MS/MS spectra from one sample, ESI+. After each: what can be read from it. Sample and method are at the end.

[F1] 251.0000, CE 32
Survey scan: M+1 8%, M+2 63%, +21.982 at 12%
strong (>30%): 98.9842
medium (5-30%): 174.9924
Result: Tentatively Bis-(1-chloro-2-propyl) phosphate, CC(CCl)OP(=O)(O)OC(C)CCl (C6H13Cl2O4P, [M+H]+). Estimated probability 0.51. tR 12.4 min.
Possible structures for C6H13Cl2O4P [M+H]+ (probability): Bis-(1-chloro-2-propyl) phosphate, CC(CCl)OP(=O)(O)OC(C)CCl, p=0.51; other, p=0.49

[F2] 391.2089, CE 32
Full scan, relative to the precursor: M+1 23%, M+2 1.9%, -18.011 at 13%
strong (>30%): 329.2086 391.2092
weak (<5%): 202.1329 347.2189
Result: Ion C20H32NaO6+, likely [M+Na]+ of C20H32O6; structure open. Estimated probability 0.78. tR 12.3 min.
Peaks: 329.2086 = C19H30NaO3+; 347.2189 = C19H32NaO4+; 391.2092 = precursor

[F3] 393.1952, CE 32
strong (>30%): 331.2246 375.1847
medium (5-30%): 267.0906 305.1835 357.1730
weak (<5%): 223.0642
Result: Candidate ion formulas, none certain: C19H29N4O3S+ (score 0.44, explains 67%). Precursor loses H2O to 375.1847. The spectrum may be mixed. tR 12.4 min.

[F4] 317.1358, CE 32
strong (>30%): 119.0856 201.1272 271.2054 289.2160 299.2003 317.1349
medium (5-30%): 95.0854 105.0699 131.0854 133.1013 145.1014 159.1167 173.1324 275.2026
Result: Ion C16H22NaO5+, likely [M+Na]+ of C16H22O5; structure open. Estimated probability 0.81. The spectrum may be mixed. tR 12.4 min.
Peaks: 95.0854 = C7H11+; 105.0699 = C8H9+; 119.0856 = C9H11+; 131.0854 = C10H11+; 133.1013 = C10H13+; 145.1014 = C11H13+; 159.1167 = C12H15+; 173.1324 = C13H17+; 201.1272 = C14H17O+; 317.1349 = precursor

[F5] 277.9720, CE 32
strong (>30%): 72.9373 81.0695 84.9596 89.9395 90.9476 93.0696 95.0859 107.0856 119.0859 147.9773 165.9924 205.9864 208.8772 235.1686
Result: Reads as inorganic or metal-containing ion. A better scan would help confirm this. Estimated probability 0.78. The spectrum may be mixed. tR 12.3 min.

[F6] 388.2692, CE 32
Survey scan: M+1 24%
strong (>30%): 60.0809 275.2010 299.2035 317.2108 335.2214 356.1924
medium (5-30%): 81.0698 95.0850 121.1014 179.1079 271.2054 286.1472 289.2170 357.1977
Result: Ion formula probably C20H38NO6+. Estimated probability 0.51. tR 12.4 min.
Peaks: 60.0809 = C3H10N+; 81.0698 = C6H9+; 95.0850 = C7H11+; 121.1014 = C9H13+; 271.2054 = C19H27O+; 275.2010 = C18H27O2+; 289.2170 = C19H29O2+; 317.2108 = C20H29O3+; 335.2214 = C20H31O4+

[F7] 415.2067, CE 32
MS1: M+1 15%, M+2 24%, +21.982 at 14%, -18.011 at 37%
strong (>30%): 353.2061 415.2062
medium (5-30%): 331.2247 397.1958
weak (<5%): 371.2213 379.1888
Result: Precursor loses H2O to 397.1958. tR 12.4 min.

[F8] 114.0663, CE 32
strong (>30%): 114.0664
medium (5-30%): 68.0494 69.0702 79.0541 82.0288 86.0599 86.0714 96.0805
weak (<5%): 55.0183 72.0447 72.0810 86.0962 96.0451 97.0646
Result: Composition C4H8N3O+; not identified further. The spectrum may be mixed. tR 12.3 min.

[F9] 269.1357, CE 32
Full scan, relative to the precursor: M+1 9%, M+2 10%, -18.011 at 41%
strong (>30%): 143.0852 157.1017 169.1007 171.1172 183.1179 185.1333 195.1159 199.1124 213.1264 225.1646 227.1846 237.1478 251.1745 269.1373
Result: Ion formula probably C12H22NaO5+. This spectrum alone may not be enough to confirm it. tR 12.3 min.

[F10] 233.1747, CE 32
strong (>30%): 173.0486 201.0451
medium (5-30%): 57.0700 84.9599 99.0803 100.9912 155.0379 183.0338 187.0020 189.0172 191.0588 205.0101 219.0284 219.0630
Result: Ion formula probably C12H25O4+. This spectrum alone may not be enough to confirm it. Much of the strong signal is not assigned to this ion. The spectrum may be mixed. tR 12.3 min.

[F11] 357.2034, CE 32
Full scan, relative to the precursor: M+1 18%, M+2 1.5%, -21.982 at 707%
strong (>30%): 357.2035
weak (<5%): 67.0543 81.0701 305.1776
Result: Ion formula probably C20H30NaO4+. Estimated probability 0.73. tR 12.4 min.
Peaks: 67.0543 = C5H7+; 81.0701 = C6H9+; 357.2035 = precursor
Possible structures for C20H30O4 [M+Na]+ (probability): CC(C)=CCCC(C)=CCCC(C)=CCC(C(=O)O)=C(C)C(=O)O, p=0.14; CC(C)=CCCC(C)=CCCC(C)=CCCC(=CC(=O)O)C(=O)O, p=0.05; other, p=0.81

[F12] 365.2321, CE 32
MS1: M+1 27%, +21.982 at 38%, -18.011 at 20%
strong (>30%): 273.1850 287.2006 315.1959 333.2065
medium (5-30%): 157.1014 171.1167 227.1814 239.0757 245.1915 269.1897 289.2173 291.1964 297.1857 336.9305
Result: Ion C21H33O5+, likely [M+H]+ of C21H32O5; structure open. Estimated probability 0.82. tR 12.3 min.
Peaks: 157.1014 = C12H13+; 171.1167 = C13H15+; 269.1897 = C19H25O+; 273.1850 = C18H25O2+; 287.2006 = C19H27O2+; 289.2173 = C19H29O2+; 291.1964 = C18H27O3+; 297.1857 = C20H25O2+; 315.1959 = C20H27O3+; 333.2065 = C20H29O4+

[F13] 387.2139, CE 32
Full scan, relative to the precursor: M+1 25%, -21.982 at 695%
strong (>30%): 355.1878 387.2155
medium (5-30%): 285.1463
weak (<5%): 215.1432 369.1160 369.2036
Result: Ion C21H32NaO5+, likely [M+Na]+ of C21H32O5; structure open. Estimated probability 0.87. tR 12.3 min.
Peaks: 215.1432 = C15H19O+; 285.1463 = C16H22NaO3+; 355.1878 = C20H28NaO4+; 369.2036 = C21H30NaO4+; 387.2155 = precursor

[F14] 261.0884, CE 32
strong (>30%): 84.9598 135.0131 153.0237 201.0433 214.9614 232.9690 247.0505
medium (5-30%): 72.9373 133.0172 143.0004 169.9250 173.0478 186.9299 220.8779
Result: Ion formula probably C16H14NaO2+. Another ion of the same compound would help confirm this. The spectrum may be mixed. tR 12.3 min.

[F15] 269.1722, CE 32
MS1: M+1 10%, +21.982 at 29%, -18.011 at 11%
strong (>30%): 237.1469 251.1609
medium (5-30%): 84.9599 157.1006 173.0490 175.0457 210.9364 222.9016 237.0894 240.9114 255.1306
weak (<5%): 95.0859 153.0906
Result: Precursor loses H2O to 251.1609, CH4O to 237.1469. tR 12.4 min.

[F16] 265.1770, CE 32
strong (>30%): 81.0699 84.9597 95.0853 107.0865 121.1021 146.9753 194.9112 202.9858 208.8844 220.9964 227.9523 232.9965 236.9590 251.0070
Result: Low-mass fragments fit 95.0853 C7H11+, 81.0699 C6H9+. The spectrum may be mixed. tR 12.3 min.

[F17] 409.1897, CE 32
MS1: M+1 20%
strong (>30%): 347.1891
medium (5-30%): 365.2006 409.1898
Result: Candidate ion formulas, none certain: C18H33O8S+ (score 0.13, explains 83%). Precursor loses CO2 to 365.2006. tR 12.4 min.

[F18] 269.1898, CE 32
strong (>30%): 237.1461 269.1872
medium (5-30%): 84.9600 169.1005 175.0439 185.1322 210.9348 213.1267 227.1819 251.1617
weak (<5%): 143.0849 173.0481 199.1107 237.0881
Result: Unknown. The spectrum may be mixed. tR 12.3 min.

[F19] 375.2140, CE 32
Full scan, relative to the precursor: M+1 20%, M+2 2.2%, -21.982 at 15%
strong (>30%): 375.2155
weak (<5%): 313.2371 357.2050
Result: [M+Na]+ of C20H32O5; a weak lead is Prostaglandin E2, CCCCCC(O)C=CC1C(O)CC(=O)C1CC=CCCCC(=O)O or something close to it. Estimated probability 0.62. tR 12.3 min.
Peaks: 357.2050 = C20H30NaO4+; 375.2155 = precursor
Possible structures for C20H32O5 [M+Na]+ (probability): Prostaglandin E2, CCCCCC(O)C=CC1C(O)CC(=O)C1CC=CCCCC(=O)O, p=0.38; PGI2, CCCCCC(O)C=CC1C(O)CC2OC(=CCCCC(=O)O)CC21, p=0.18; Thromboxane A2, CCCCCC(O)C=CC1OC2CC(O2)C1CC=CCCCC(=O)O, p=0.06; CCCCCC1C(=O)CC(O)C1C=CC(O)CC=CCCCC(=O)O, p=0.05; Prostaglandin H2, CCCCCC(O)C=CC1C2CC(OO2)C1CC=CCCCC(=O)O, p=0.04; other, p=0.29

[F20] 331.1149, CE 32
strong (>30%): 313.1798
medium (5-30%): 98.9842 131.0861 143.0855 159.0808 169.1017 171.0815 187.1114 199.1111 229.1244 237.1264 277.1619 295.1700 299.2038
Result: Low-mass fragments fit 169.1017 C13H13+, 143.0855 C11H11+, 131.0861 C10H11+. The spectrum may be mixed. tR 12.3 min.

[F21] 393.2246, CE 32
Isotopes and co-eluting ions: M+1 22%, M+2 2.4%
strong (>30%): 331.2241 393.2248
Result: Ion formula probably C20H34NaO6+. Estimated probability 0.73. tR 12.3 min.
Peaks: 331.2241 = C19H32NaO3+; 393.2248 = precursor

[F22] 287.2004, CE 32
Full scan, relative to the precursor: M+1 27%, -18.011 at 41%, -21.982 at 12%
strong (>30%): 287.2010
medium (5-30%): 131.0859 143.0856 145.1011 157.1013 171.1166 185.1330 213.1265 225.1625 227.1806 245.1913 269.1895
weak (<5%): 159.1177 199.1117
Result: Composition C19H27O2+; not identified further. Estimated probability 1.00. tR 12.3 min.
Peaks: 131.0859 = C10H11+; 143.0856 = C11H11+; 145.1011 = C11H13+; 157.1013 = C12H13+; 159.1177 = C12H15+; 171.1166 = C13H15+; 185.1330 = C14H17+; 199.1117 = C14H15O+; 269.1895 = C19H25O+; 287.2010 = precursor

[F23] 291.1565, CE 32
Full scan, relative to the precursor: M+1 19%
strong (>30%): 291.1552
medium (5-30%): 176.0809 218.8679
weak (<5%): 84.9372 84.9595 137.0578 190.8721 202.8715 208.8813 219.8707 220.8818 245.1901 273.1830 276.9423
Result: Ion formula probably C15H24NaO4+. A better scan would help confirm this. Estimated probability 0.80. tR 12.3 min.
Peaks: 137.0578 = C6H10NaO2+; 291.1552 = precursor

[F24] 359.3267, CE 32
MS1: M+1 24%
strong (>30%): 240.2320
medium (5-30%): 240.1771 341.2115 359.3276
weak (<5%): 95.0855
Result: [M]+ of C20H43N2O3; probably CCCCCCCCCCCC(=O)NCCC[N+](C)(C)CC(O)CO or a near isomer. Estimated probability 0.72. tR 12.3 min.
Peaks: 95.0855 = C7H11+; 240.2320 = C15H30NO+; 359.3276 = precursor
Possible structures for C20H43N2O3 [M]+ (probability): CCCCCCCCCCCC(=O)NCCC[N+](C)(C)CC(O)CO, p=0.72; other, p=0.28

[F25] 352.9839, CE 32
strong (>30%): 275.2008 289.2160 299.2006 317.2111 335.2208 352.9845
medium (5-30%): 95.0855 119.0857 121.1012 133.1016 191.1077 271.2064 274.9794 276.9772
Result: Reads as inorganic or metal-containing ion. A better scan would help confirm this. Estimated probability 0.78. The spectrum may be mixed. tR 12.4 min.

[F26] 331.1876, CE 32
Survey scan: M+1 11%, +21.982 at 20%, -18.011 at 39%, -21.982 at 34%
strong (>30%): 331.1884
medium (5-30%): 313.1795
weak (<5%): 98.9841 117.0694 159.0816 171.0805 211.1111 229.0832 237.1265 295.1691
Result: Ion formula probably C18H28NaO4+. A better scan would help confirm this. tR 12.3 min.

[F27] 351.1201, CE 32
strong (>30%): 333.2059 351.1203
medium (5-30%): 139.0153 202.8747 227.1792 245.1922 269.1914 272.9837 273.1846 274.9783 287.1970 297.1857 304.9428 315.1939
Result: No confident match or formula. The spectrum may be mixed. tR 12.3 min.

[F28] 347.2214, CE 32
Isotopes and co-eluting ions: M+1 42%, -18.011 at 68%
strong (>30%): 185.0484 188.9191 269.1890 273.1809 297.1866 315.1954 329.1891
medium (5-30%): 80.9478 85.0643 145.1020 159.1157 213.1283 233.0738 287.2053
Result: Composition C21H31O4+; not identified further. tR 12.3 min.

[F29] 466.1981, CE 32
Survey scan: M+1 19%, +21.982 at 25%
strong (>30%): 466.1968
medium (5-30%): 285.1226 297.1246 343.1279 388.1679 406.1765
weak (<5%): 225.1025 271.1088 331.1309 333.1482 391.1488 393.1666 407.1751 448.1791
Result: Ion C25H28N3O6+, likely [M+H]+ of C25H27N3O6; structure open. Estimated probability 0.72. tR 12.3 min.
Peaks: 225.1025 = C14H13N2O+; 271.1088 = C15H15N2O3+; 285.1226 = C16H17N2O3+; 297.1246 = C17H17N2O3+; 331.1309 = C20H17N3O2+•; 333.1482 = C22H21O3+; 343.1279 = C18H19N2O5+; 406.1765 = C23H24N3O4+; 466.1968 = precursor
Possible structures for C25H27N3O6 [M+H]+ (probability): C=CC1=C(C)C(=Cc2[nH]c(C=C3NC(=O)C(C)=C3CCC(=O)O)c(CCC(=O)O)c2C)NC1=O, p=0.30; Uroerythrin, C=CC1=C(C)C(=O)N=C1C=c1[nH]c(=Cc2[nH]c(O)c(C)c2CCC(=O)O)c(CCC(=O)O)c1C, p=0.30; other, p=0.40

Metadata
Source: Homo sapiens
MS platform: Thermo Q Exactive HF-X Orbitrap
Birth outcome: Not-live birth
Clinical group: normal semen quality
Material: seminal plasma
This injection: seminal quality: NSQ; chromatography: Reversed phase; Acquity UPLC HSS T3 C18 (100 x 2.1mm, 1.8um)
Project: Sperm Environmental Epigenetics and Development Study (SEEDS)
